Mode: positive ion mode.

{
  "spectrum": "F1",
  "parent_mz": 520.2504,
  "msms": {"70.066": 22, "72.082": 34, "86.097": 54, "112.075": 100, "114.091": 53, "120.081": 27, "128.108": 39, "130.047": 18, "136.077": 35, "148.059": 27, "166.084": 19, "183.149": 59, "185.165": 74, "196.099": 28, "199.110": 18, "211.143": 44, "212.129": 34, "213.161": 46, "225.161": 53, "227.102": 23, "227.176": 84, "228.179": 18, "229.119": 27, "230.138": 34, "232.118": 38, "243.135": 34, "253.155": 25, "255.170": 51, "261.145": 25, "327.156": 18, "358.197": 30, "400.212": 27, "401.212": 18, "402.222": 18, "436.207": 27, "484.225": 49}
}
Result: Mass differences fit C6H10O5 to 358.197. Small ions: 128.108 C7H14NO+, 120.081 C8H10N+, 86.097 C5H12N+, 70.066 C4H8N+. tR 2.7 min.

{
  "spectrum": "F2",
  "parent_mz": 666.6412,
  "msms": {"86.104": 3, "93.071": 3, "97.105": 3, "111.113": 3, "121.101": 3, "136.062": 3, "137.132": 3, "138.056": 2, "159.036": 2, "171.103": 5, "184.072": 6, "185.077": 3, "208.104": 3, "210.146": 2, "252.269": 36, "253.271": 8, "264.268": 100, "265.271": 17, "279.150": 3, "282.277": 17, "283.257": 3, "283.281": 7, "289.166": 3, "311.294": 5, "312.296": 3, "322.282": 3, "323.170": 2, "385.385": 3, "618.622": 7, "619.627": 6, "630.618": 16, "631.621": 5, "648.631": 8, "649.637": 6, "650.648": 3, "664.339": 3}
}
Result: Ion C42H84NO4+, likely [M+H]+ of C42H83NO4; structure open. Likely class: Organooxygen compounds. Confidence 0.95. tR 9.3 min.
Peak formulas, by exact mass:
252.269 = C17H34N+
264.268 = C18H34N+
282.277 = C18H36NO+
311.294 = C20H39O2+
630.618 = C42H80NO2+ loss of 2 H2O
648.631 = C42H82NO3+ loss of H2O

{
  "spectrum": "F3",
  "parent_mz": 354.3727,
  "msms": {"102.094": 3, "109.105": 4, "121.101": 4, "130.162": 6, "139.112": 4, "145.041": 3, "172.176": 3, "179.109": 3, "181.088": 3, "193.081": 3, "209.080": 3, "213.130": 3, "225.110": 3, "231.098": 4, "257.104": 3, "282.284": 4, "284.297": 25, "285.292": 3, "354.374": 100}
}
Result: Composition C23H48NO+; not identified further. tR 10.3 min.

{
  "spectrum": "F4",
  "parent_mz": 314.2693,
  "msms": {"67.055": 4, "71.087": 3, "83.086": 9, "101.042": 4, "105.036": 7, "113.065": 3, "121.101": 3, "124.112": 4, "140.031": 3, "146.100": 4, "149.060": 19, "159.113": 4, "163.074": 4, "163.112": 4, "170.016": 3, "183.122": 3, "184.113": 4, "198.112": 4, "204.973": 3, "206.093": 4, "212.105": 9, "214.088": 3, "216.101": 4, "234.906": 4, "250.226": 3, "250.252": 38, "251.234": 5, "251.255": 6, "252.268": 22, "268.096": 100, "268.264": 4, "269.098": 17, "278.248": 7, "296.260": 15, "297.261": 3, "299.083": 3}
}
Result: Composition C18H36NO3+; not identified further. Much of the strong signal is not assigned to this ion. tR 6.1 min.

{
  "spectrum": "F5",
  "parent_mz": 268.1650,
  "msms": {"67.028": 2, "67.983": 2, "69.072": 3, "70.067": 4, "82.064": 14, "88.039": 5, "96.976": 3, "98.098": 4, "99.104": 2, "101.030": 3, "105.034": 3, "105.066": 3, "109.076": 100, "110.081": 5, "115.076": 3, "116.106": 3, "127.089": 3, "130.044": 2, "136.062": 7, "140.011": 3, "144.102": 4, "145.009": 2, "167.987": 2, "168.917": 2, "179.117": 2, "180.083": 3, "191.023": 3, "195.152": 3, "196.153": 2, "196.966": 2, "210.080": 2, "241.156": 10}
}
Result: Ion formula probably C13H22N3O3+. Confidence 0.57. tR 3.6 min.
Peak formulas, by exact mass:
82.064 = C5H8N+ loss of C8H14N2O3
88.039 = C3H6NO2+ loss of C10H16N2O
109.076 = C6H9N2+ loss of C7H13NO3
144.102 = C7H14NO2+ loss of C6H8N2O

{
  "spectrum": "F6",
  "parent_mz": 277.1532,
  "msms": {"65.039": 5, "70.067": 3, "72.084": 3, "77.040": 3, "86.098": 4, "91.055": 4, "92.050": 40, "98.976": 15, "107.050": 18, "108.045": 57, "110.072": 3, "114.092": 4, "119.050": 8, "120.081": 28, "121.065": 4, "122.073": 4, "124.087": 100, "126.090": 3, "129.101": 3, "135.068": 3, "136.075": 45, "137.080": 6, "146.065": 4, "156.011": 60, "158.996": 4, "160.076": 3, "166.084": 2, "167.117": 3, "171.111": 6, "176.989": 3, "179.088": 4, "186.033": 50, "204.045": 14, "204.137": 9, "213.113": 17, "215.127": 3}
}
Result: Tentatively Cyclo(Tyr-Leu), CC(C)CC1NC(=O)C(Cc2ccc(O)cc2)NC1=O or a related isomer (C15H20N2O3, [M+H]+). Likely class: Carboxylic acids and derivatives. Confidence 0.69. tR 2.5 min.
Peak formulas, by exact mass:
65.039 = C5H5+
91.055 = C7H7+ loss of C8H14N2O3
92.050 = C6H6N+ loss of C9H15NO3
107.050 = C7H7O+ loss of C8H14N2O2
108.045 = C6H6NO+ loss of C9H15NO2
120.081 = C8H10N+ loss of C7H11NO3
136.075 = C8H10NO+ loss of C7H11NO2
204.137 = C13H18NO+ loss of C2H3NO2
Chance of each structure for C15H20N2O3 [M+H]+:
Cyclo(Tyr-Leu), CC(C)CC1NC(=O)C(Cc2ccc(O)cc2)NC1=O (0.69)
CCC(C)C1NC(=O)C(Cc2ccc(O)cc2)NC1=O (0.07)
not listed (0.24)

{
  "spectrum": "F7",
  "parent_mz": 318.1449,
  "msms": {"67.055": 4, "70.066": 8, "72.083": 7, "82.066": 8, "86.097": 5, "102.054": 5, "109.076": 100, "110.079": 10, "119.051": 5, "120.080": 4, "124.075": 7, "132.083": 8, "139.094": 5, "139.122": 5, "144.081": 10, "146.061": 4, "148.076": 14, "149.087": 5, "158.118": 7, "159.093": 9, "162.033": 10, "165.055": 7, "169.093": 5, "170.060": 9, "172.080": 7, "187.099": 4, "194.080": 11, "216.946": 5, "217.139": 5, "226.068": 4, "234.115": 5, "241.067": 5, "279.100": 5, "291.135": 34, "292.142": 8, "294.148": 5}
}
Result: Ion formula probably C16H20N3O4+. Confidence 0.53. tR 3.0 min.
Peak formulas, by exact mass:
67.055 = C5H7+
82.066 = C5H8N+
86.097 = C5H12N+
102.054 = C4H8NO2+
109.076 = C6H9N2+
120.080 = C8H10N+ loss of C8H10N2O4
124.075 = C7H10NO+ loss of C9H10N2O3
139.122 = C8H15N2+ loss of C8H5NO4
144.081 = C10H10N+ loss of C6H10N2O4
148.076 = C9H10NO+ loss of C7H10N2O3
158.118 = C8H16NO2+ loss of C8H4N2O2
165.055 = C9H9O3+ loss of C7H11N3O
170.060 = C11H8NO+ loss of C5H12N2O3
194.080 = C10H12NO3+ loss of C6H8N2O
291.135 = C15H19N2O4+ loss of HCN

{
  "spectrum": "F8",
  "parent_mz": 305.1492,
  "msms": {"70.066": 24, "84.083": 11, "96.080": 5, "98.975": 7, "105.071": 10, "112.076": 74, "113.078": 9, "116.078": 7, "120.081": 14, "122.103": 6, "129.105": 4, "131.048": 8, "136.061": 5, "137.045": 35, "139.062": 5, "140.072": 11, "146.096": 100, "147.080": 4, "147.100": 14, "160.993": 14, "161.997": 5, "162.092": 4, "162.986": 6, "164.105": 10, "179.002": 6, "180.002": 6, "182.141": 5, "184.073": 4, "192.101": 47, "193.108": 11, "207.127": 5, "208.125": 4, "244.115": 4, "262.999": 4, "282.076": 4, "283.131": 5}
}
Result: Ion formula probably C16H21N2O4+. Confidence 0.69. tR 3.2 min.
Peak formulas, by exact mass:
70.066 = C4H8N+
96.080 = C6H10N+
105.071 = C8H9+
112.076 = C6H10NO+ loss of C10H11NO3
120.081 = C8H10N+ loss of C8H11NO4
131.048 = C9H7O+ loss of C7H14N2O3
136.061 = C4H10NO4+ loss of C12H11N
146.096 = C10H12N+ loss of C6H9NO4
162.092 = C10H12NO+ loss of C6H9NO3
192.101 = C11H14NO2+ loss of C5H7NO2

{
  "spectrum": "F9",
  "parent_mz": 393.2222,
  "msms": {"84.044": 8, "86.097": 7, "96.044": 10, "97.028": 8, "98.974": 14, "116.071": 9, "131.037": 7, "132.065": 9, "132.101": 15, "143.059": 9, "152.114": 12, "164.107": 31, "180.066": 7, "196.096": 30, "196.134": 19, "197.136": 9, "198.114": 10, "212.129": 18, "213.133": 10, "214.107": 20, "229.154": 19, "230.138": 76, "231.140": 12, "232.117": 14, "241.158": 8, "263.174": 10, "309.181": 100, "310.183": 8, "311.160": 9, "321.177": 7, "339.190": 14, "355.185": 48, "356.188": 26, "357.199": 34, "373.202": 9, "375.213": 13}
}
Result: Ion C17H33N2O8+, likely [M+H]+ of C17H32N2O8; structure open. Confidence 0.88. tR 0.8 min.
Peak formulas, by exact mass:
84.044 = C4H6NO+
86.097 = C5H12N+
96.044 = C5H6NO+
97.028 = C5H5O2+
116.071 = C5H10NO2+
132.065 = C5H10NO3+
132.101 = C6H14NO2+
143.059 = C9H7N2+
164.107 = C10H14NO+
180.066 = C9H10NO3+
196.096 = C10H14NO3+ loss of C7H19NO5
196.134 = C11H18NO2+ loss of C6H15NO6
212.129 = C11H18NO3+ loss of C6H15NO5
214.107 = C10H16NO4+ loss of C7H17NO4
229.154 = C11H21N2O3+ loss of C6H12O5
230.138 = C11H20NO4+ loss of C6H13NO4
232.117 = C10H18NO5+ loss of C7H15NO3
263.174 = C15H23N2O2+ loss of C2H10O6
309.181 = C16H25N2O4+ loss of CH8O4
311.160 = C15H23N2O5+ loss of C2H10O3
339.190 = C17H27N2O5+ loss of 3 H2O
357.199 = C17H29N2O6+ loss of 2 H2O
375.213 = C17H31N2O7+ loss of H2O

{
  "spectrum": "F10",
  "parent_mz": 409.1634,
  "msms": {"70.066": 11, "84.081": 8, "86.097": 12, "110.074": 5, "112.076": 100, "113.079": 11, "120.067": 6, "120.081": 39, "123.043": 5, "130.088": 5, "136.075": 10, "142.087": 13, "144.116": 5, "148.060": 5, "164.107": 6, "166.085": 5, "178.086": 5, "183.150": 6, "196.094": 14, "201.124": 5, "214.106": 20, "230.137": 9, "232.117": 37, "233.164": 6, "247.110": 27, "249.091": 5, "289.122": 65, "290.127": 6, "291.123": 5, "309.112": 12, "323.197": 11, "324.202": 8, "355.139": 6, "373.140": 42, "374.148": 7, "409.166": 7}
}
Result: Mass differences fit 2 H2O to 373.140, C6H10O5 to 247.110. Small ions: 120.081 C8H10N+, 86.097 C5H12N+, 84.081 C5H10N+, 70.066 C4H8N+. Candidate ion formulas, none certain: C16H29N2O8S+ (score 0.34, explains 89%). tR 2.3 min.

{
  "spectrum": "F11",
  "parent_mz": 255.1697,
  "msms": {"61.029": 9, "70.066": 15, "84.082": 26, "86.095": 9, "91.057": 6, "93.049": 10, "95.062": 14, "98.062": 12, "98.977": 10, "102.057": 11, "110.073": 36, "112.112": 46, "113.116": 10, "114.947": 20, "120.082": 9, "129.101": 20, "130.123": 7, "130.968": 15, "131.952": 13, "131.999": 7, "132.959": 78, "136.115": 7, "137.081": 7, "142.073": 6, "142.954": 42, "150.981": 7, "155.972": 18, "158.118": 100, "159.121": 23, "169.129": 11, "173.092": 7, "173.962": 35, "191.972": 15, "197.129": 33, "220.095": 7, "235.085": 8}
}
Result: Ion formula probably C13H23N2O3+. Much of the strong signal is not assigned to this ion. tR 2.0 min.

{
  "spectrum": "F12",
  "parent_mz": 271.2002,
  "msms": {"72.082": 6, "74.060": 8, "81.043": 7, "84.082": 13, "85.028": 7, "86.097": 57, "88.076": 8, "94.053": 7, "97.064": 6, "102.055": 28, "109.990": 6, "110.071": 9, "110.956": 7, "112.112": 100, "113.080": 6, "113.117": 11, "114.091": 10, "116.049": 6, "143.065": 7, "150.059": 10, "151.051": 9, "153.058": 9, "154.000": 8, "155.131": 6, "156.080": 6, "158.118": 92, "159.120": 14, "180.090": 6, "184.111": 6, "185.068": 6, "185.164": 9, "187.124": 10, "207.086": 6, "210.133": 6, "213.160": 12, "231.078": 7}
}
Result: Tentatively CC(C)CC(NC(C)C(=O)NC1CCCC1)C(=O)O or a related isomer (C14H26N2O3, [M+H]+). This scan alone may not settle the call. Confidence 0.51. tR 3.0 min.
Peak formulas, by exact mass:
74.060 = C3H8NO+ loss of C11H19NO2
81.043 = C4H5N2+ loss of C10H22O3
85.028 = C4H5O2+ loss of C10H22N2O
86.097 = C5H12N+ loss of C9H15NO3
88.076 = C4H10NO+ loss of C10H17NO2
97.064 = C6H9O+ loss of C8H18N2O2
102.055 = C4H8NO2+ loss of C10H19NO
112.112 = C7H14N+ loss of C7H13NO3
114.091 = C6H12NO+ loss of C8H15NO2
116.049 = C8H6N+ loss of C6H21NO3
158.118 = C8H16NO2+ loss of C6H11NO
185.164 = C10H21N2O+ loss of C4H6O2
187.124 = C12H15N2+ loss of C2H12O3
213.160 = C11H21N2O2+ loss of C3H6O
Chance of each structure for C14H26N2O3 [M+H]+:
CC(C)CC(NC(C)C(=O)NC1CCCC1)C(=O)O (0.36)
CC(C)CC(NC(C)C(=O)N1CCCCC1)C(=O)O (0.16)
not listed (0.48)

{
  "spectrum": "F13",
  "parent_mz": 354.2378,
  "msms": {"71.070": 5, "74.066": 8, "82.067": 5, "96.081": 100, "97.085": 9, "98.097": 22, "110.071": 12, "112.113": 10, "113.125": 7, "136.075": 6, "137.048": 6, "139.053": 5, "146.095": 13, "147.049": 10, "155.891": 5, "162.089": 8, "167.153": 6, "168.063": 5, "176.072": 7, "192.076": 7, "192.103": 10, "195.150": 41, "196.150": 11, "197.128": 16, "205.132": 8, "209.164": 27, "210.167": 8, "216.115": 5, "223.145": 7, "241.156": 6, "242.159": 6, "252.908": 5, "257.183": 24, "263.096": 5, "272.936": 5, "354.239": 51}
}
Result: Ion formula probably C18H32N3O4+. Confidence 0.55. tR 3.1 min.
Peak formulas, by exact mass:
96.081 = C6H10N+
98.097 = C6H12N+
110.071 = C5H8N3+
112.113 = C7H14N+
136.075 = C8H10NO+
139.053 = C11H7+
146.095 = C10H12N+
167.153 = C10H19N2+ loss of C8H13NO4
192.076 = C9H10N3O2+ loss of C9H22O2
192.103 = C11H14NO2+ loss of C7H18N2O2
195.150 = C11H19N2O+ loss of C7H13NO3
197.128 = C10H17N2O2+ loss of C8H15NO2
205.132 = C12H17N2O+ loss of C6H15NO3
209.164 = C12H21N2O+ loss of C6H11NO3
223.145 = C12H19N2O2+ loss of C6H13NO2
241.156 = C12H21N2O3+ loss of C6H11NO
354.239 = precursor

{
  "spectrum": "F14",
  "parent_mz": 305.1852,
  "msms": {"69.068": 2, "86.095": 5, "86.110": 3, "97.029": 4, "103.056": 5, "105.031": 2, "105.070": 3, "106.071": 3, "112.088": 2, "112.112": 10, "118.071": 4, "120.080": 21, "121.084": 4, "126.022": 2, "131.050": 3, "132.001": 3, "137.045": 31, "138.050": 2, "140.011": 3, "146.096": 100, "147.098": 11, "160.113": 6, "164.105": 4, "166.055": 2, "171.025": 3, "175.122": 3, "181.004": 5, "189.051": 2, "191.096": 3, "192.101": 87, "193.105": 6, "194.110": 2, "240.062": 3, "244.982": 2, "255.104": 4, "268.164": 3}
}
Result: Ion C17H25N2O3+, likely [M+H]+ of C17H24N2O3; structure open. Likely class: Carboxylic acids and derivatives. Confidence 0.89. tR 3.3 min.
Peak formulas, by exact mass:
112.112 = C7H14N+ loss of C10H11NO3
120.080 = C8H10N+ loss of C9H15NO3
146.096 = C10H12N+ loss of C7H13NO3
192.101 = C11H14NO2+ loss of C6H11NO
Chance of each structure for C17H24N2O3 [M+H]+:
CC(NC(Cc1ccccc1)C(=O)O)C(=O)NC1CCCC1 (in silico) (0.18)
not listed (0.82)

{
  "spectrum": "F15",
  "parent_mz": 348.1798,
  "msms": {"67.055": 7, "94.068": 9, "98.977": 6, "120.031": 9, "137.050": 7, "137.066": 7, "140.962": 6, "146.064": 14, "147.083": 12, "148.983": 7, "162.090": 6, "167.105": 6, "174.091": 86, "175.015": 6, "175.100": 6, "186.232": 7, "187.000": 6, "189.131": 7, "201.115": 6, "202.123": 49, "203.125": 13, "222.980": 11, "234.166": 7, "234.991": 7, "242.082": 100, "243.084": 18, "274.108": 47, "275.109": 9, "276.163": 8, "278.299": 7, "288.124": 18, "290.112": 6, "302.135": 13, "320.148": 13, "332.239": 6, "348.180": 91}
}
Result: Mass differences fit C2H4 to 320.148, C6H10O4 to 202.123. Small ions: 67.055 C5H7+. tR 5.2 min.

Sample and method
MS platform: impact
Preparation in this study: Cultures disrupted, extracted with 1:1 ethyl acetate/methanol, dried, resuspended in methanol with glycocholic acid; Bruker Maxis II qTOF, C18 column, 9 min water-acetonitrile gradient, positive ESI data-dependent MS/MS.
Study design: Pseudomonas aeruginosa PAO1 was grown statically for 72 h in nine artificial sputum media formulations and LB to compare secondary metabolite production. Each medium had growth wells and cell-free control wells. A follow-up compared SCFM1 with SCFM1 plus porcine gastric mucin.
Run details: setting: static 24-well plate, 37 C; run type: medium control; medium: Cordwell artificial sputum medium; time: 72 h
Data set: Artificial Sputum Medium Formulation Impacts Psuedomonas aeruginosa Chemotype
Tags: artificial sputum medium, ASM, Biofilm
